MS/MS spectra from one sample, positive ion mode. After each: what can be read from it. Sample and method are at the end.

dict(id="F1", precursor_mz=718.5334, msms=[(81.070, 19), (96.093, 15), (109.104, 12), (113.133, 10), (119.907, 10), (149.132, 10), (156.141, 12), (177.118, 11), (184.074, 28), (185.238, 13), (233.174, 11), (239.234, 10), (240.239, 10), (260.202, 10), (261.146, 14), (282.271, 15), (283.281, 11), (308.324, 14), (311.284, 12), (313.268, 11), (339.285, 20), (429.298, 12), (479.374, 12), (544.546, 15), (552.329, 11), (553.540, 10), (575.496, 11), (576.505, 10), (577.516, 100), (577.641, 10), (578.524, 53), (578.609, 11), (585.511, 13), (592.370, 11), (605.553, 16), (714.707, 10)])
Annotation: Best ion formula, uncertain: C39H77NO8P+. Likely class: Glycerophospholipids. Retention 10.4 min.
Peaks:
- 578.524 C33H73NO4P+
- 577.516 C37H69O4+
- 544.546 C37H70NO+
- 479.374 C29H51O5+
- 429.298 C20H46O7P+
- 260.202 C17H26NO+
- 233.174 C12H25O4+
- 184.074 C5H15NO4P+
- 149.132 C11H17+
- 113.133 C8H17+
- 81.070 C6H9+

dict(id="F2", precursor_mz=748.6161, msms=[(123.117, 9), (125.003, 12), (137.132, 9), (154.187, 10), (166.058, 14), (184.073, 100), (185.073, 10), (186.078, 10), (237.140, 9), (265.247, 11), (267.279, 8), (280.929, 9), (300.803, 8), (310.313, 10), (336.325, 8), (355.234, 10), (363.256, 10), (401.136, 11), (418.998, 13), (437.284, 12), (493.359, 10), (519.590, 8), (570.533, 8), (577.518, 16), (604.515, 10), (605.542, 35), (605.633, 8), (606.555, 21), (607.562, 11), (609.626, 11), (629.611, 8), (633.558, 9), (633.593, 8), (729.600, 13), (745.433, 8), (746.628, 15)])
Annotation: A weak lead: PC O-34:0, C42H86NO7P, [M+H]+. A better scan would help confirm this. Retention 8.9 min.
Peaks:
- 633.593 C38H82O4P+
- 633.558 C37H78O5P+
- 606.555 C35H77NO4P+
- 519.590 C37H75+
- 336.325 C22H42NO+
- 310.313 C20H40NO+
- 184.073 C5H15NO4P+
- 137.132 C10H17+
- 123.117 C9H15+

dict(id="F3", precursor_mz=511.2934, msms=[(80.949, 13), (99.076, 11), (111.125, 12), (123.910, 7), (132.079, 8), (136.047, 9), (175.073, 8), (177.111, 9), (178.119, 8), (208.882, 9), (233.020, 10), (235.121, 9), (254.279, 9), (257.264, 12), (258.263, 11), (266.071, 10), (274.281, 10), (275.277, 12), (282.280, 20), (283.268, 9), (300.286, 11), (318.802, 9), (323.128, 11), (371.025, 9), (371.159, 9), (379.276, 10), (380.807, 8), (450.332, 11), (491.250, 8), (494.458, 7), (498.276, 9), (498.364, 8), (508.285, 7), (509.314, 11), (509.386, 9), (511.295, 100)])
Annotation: Best ion formula, uncertain: C29H45NaO4P+. This ion alone may not settle the call. Retention 9.9 min.

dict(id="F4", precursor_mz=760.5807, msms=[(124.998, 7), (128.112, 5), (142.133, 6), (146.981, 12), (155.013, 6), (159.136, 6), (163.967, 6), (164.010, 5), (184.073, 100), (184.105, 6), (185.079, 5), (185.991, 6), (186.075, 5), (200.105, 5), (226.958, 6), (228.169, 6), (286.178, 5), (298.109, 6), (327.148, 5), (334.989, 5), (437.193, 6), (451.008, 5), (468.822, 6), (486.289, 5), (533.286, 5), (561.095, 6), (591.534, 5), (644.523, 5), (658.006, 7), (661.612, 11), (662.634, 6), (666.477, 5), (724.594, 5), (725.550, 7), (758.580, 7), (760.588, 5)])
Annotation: Probably PC 34:1, C42H82NO8P, as [M+H]+. Retention 8.0 min.
Peaks:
- 760.588 C42H83NO8P+ precursor
- 725.550 C42H78O7P+ (loss of H2O + NH3)
- 644.523 C40H70NO5+
- 591.534 C38H71O4+
- 286.178 C11H29NO5P+
- 200.105 C6H19NO4P+
- 186.075 C8H12NO4+
- 184.073 C5H15NO4P+
- 164.010 C4H7NO4P+

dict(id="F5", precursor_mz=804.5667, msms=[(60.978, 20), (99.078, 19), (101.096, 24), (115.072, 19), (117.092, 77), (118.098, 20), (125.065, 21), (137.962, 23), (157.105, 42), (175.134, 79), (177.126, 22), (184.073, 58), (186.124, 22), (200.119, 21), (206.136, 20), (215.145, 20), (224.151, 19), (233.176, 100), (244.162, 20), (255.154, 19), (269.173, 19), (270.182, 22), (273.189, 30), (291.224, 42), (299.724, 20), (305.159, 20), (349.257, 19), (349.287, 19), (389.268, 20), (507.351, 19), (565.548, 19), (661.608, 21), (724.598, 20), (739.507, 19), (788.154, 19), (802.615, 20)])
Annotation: Losses from the precursor: HPO3 to 724.598. Fragments with one fitting formula: 118.098 C4H12N3O+. No formula scored well. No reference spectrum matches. Retention 10.1 min.

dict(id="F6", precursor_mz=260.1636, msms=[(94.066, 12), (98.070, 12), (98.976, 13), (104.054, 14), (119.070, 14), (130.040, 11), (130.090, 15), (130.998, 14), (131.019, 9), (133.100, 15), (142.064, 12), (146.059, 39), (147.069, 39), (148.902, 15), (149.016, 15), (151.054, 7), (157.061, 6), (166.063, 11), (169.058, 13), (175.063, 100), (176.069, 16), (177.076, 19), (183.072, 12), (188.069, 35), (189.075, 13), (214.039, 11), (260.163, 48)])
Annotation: Likely 2-heptyl-3-hydroxy-4(1H)-Quinolone, CCCCCCCc1nc2ccccc2c(O)c1O or a close isomer (C16H21NO2, [M+H]+). Likely class: Quinolines and derivatives. Retention 6.5 min.
Peaks:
- 260.163 C16H22NO2+ precursor
- 188.069 C11H10NO2+ (loss of C5H12)
- 146.059 C9H8NO+
- 142.064 C10H8N+
- 133.100 C10H13+
- 94.066 C6H8N+
Ranked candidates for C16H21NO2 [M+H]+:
- 2-heptyl-3-hydroxy-4(1H)-Quinolone, CCCCCCCc1nc2ccccc2c(O)c1O, p=43%
- something else, p=57%

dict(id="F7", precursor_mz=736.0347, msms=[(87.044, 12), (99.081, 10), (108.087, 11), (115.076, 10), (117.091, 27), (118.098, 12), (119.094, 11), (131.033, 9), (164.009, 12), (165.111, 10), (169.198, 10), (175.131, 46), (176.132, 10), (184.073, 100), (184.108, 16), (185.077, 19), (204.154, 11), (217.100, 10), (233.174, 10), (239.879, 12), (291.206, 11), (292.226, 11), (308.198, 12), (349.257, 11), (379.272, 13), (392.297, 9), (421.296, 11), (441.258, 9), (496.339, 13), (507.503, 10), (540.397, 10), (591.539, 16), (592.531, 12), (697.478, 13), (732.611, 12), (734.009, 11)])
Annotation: Fragments with one fitting formula: 118.098 C4H12N3O+, 115.076 C6H11O2+, 87.044 C4H7O2+. No formula scored well. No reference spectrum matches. Retention 9.6 min.

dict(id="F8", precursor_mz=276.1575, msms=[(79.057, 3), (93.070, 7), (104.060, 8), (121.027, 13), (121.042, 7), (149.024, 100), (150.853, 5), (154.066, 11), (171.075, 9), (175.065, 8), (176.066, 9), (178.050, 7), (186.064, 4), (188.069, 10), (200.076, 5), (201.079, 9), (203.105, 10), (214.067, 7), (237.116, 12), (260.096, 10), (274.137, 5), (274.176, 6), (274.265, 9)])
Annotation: Best ion formula, uncertain: C16H22NO3+. A better scan would help confirm this. Retention 7.4 min.
Peaks:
- 178.050 C9H8NO3+ (loss of C7H14)
- 149.024 C8H5O3+
- 93.070 C7H9+

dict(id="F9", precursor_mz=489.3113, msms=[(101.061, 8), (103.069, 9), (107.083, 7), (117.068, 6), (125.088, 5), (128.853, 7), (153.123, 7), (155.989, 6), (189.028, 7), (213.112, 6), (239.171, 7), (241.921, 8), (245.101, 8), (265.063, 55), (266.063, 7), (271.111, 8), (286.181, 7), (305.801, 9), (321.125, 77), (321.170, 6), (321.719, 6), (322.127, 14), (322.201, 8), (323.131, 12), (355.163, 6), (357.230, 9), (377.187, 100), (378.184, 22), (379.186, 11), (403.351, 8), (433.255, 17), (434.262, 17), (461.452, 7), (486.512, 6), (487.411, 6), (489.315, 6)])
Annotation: Best ion formula, uncertain: C29H46O4P+. A better scan would help confirm this. Retention 9.9 min.
Peaks:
- 489.315 C29H46O4P+ precursor
- 377.187 C21H30O4P+
- 321.125 C17H22O4P+
- 271.111 C13H20O4P+

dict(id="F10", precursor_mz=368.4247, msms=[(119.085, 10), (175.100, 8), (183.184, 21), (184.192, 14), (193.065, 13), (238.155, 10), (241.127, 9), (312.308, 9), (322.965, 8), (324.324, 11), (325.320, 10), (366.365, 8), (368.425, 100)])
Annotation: Best ion formula, uncertain: C25H54N+. A better scan would help confirm this. Retention 9.5 min.

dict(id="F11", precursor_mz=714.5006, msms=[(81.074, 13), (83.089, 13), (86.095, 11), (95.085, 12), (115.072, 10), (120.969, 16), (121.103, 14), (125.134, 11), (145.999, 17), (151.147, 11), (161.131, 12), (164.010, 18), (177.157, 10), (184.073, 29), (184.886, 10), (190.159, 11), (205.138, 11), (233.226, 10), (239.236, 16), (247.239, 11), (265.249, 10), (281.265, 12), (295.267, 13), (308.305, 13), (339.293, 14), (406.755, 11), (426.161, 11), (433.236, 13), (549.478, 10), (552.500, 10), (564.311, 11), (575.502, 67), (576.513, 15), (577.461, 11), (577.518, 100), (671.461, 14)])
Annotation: Best ion formula, uncertain: C39H73NO8P+. A better scan would help confirm this. Retention 9.1 min.
Peaks:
- 671.461 C37H68O8P+ (loss of C2H5N)
- 577.518 C37H69O4+
- 577.461 C32H66O6P+
- 575.502 C37H67O4+
- 552.500 C34H66NO4+
- 433.236 C21H38O7P+
- 239.236 C16H31O+
- 233.226 C17H29+
- 190.159 C13H20N+
- 184.073 C5H15NO4P+
- 164.010 C4H7NO4P+
- 145.999 C4H5NO3P+
- 120.969 C2H2O4P+
- 95.085 C7H11+

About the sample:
Mass spectrometer: maXis
This injection: run type: blank
Data set: CF Strains ASM Media
Keywords: Cystic Fibrosis, isolates, pathogen
